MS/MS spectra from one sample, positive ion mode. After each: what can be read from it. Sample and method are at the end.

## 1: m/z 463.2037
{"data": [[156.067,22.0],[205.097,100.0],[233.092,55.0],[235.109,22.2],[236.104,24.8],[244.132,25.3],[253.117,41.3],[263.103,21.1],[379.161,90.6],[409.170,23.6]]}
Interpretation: Precursor loses 3 H2O to 409.170. tR 2.0 min.

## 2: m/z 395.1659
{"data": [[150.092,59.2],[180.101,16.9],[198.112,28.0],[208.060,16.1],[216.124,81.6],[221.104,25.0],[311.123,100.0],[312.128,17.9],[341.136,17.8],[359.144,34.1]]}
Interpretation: Precursor loses 2 H2O to 359.144, 3 H2O to 341.136. tR 1.9 min.

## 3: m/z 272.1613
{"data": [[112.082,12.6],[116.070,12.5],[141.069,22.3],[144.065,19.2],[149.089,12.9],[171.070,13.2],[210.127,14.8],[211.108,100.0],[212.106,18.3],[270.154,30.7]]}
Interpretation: Fragments with one fitting formula: 116.070 C5H10NO2+. tR 2.5 min.

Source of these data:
Study organism: Colostethus panamansis
MS platform: maXis
Medium: R2A broth
Setting: dorsal skin
Extract: ethyl acetate
Dataset: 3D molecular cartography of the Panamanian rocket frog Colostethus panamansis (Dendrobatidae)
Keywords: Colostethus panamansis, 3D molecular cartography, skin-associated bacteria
